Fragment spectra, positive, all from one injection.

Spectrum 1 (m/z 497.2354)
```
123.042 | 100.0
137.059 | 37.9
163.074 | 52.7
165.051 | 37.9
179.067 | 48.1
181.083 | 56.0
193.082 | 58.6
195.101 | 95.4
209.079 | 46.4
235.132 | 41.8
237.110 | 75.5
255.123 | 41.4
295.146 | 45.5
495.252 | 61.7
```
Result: Best ion formula, uncertain: C23H38NaO10+. This scan alone may not settle the call. Elutes at 11.3 min.

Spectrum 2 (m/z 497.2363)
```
121.063 | 32.0 = C6H10NaO+
123.042 | 77.2 = C5H8NaO2+
177.091 | 27.9 = C11H13O2+
179.069 | 38.0 = C8H12NaO3+
181.086 | 76.3 = C10H13O3+
193.082 | 33.8
209.080 | 35.9 = C11H13O4+
223.096 | 46.0
235.130 | 28.2 = C12H20NaO3+
237.110 | 100.0 = C11H18NaO4+
251.124 | 45.2
253.099 | 26.9
295.154 | 26.2 = C16H23O5+
495.263 | 55.5
```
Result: Best ion formula, uncertain: C23H38NaO10+. Estimated probability 0.65. Elutes at 11.9 min.

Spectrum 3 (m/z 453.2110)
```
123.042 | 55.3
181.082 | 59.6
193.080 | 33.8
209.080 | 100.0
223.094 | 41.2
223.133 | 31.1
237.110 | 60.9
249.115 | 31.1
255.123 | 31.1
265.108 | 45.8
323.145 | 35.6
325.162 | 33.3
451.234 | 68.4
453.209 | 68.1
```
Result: Best ion formula, uncertain: C21H34NaO9+. This scan alone may not settle the call. Elutes at 11.9 min.

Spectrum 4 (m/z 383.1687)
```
121.063 | 37.4 = C6H10NaO+
123.042 | 100.0 = C5H8NaO2+
137.060 | 44.2 = C8H9O2+
179.069 | 28.8 = C8H12NaO3+
183.066 | 46.6 = C9H11O4+
193.084 | 24.8 = C9H14NaO3+ loss of C8H14O5
195.100 | 29.3 = C9H16NaO3+ loss of C8H12O5
209.079 | 50.8 = C9H14NaO4+ loss of C8H14O4
211.097 | 29.3 = C11H15O4+ loss of C6H13NaO4
237.110 | 45.3 = C11H18NaO4+ loss of C6H10O4
253.105 | 22.9 = C11H18NaO5+ loss of C6H10O3
255.121 | 85.7 = C11H20NaO5+ loss of C6H8O3
295.152 | 23.9 = C14H24NaO5+ loss of C3H4O3
381.190 | 47.2
```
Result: Likely formula C17H28O8 ([M+Na]+, ion C17H28NaO8+). Estimated probability 0.86. Elutes at 12.0 min.

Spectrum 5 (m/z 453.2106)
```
123.042 | 79.2 = C5H8NaO2+
181.081 | 51.3
193.085 | 58.4 = C9H14NaO3+
195.099 | 54.2
209.079 | 100.0 = C9H14NaO4+
221.113 | 37.9
223.096 | 41.3 = C12H15O4+
251.087 | 38.2
267.122 | 65.5 = C14H19O5+ loss of C7H15NaO4
277.148 | 36.8
295.152 | 42.9 = C14H24NaO5+ loss of C7H10O4
323.146 | 40.5 = C15H24NaO6+ loss of C6H10O3
451.195 | 37.6
451.279 | 58.9
```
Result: Likely formula C21H34O9 ([M+Na]+, ion C21H34NaO9+). Estimated probability 0.71. Elutes at 11.2 min.

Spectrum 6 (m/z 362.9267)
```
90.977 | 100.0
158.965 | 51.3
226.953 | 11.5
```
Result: Probably not a sample metabolite as such: salt cluster ion, C5H5O10Na6+. Estimated probability 0.94. Elutes at 12.3 min.

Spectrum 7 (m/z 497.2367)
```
121.063 | 30.0 = C6H10NaO+
123.043 | 100.0
163.074 | 33.3 = C8H12NaO2+
179.070 | 40.3
181.083 | 59.6 = C8H14NaO3+
193.083 | 29.5 = C9H14NaO3+
197.081 | 42.0 = C10H13O4+
209.081 | 48.5 = C11H13O4+
235.135 | 31.5
237.112 | 78.7 = C13H17O4+
251.126 | 38.6 = C12H20NaO4+
253.104 | 44.2
295.151 | 37.3 = C14H24NaO5+
307.154 | 30.2 = C17H23O5+ loss of C6H15NaO5
```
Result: Likely formula C23H38O10 ([M+Na]+, ion C23H38NaO10+). This scan alone may not settle the call. Estimated probability 0.84. Elutes at 12.2 min.

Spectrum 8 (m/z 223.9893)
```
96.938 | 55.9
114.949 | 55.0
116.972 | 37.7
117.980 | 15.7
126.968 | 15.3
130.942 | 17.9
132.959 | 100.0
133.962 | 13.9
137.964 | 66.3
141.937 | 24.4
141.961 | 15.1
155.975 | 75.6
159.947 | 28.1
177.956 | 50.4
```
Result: Reads as inorganic or metal-containing ion. Estimated probability 0.80. Elutes at 12.3 min.

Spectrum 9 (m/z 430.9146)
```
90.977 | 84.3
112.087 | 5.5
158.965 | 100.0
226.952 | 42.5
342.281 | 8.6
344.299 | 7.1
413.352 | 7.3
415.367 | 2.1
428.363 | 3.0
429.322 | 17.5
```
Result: Probably not a sample metabolite as such: salt cluster ion, C6H6O12Na7+. Estimated probability 0.84. Elutes at 12.3 min.

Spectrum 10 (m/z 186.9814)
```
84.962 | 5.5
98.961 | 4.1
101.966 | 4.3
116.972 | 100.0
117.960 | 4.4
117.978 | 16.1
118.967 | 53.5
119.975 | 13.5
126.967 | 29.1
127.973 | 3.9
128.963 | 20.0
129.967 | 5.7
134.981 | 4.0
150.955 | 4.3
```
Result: Reads as inorganic or metal-containing ion. Estimated probability 0.80. Elutes at 12.4 min.

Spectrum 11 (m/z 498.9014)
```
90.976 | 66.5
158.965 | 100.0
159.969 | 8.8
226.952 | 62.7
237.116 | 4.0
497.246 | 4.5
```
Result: Probably not a sample metabolite as such: salt cluster ion, C7H3O10F6Na6+. Estimated probability 0.96. Elutes at 12.3 min.

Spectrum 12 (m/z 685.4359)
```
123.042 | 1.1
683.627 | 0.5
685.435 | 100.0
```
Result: Composition C42H63NaO4P+; not identified further. Another ion of the same compound would help confirm this. Elutes at 11.6 min.

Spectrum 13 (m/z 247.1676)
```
107.060 | 6.5 = C6H7N2+ loss of C6H12N4
107.085 | 3.8
124.087 | 100.0 = C6H10N3+ loss of C6H9N3
148.089 | 26.6
165.114 | 14.9 = C8H13N4+ loss of C4H6N2
189.116 | 5.7
```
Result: Best ion formula, uncertain: C12H19N6+. Estimated probability 0.74. Elutes at 12.2 min.

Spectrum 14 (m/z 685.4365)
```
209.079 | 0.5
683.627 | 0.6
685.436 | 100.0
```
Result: Composition C42H63NaO4P+; not identified further. Another ion of the same compound would help confirm this. Elutes at 11.7 min.

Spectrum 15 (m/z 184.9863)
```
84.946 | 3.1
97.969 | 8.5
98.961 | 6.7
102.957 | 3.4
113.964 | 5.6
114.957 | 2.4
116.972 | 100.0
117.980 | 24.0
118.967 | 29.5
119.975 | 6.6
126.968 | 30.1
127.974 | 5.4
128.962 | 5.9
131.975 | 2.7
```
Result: Reads as inorganic or metal-containing ion. Estimated probability 0.80. Elutes at 12.4 min.

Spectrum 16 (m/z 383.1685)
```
121.063 | 62.3 = C6H10NaO+
123.041 | 89.6 = C5H8NaO2+
137.057 | 39.7
179.069 | 68.9 = C8H12NaO3+
181.083 | 38.7 = C8H14NaO3+
193.084 | 46.5 = C9H14NaO3+ loss of C8H14O5
221.123 | 23.9
223.097 | 36.7 = C12H15O4+ loss of C5H13NaO4
237.110 | 23.7 = C11H18NaO4+ loss of C6H10O4
251.125 | 32.4 = C12H20NaO4+ loss of C5H8O4
255.120 | 100.0 = C11H20NaO5+ loss of C6H8O3
311.148 | 24.3
381.184 | 44.2
381.267 | 30.8
```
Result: Likely formula C17H28O8 ([M+Na]+, ion C17H28NaO8+). This scan alone may not settle the call. Estimated probability 0.82. Elutes at 11.5 min.

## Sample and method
Mass spectrometer: maXis
Preparation in this study: Fatty acids chemically coupled to amines; crude mixtures analysed by LC-MS/MS on a Bruker maXis Q-ToF in positive mode, Kinetex polar C18 column, water/acetonitrile with 0.1% formic acid gradient.
Run details: run type: standard; material: synthetic N-acyl amide mixture from C22:4 fatty acid; method: LC-MS/MS positive mode, maXis Q-ToF
Project: Synthetic mixtures of acyl amides
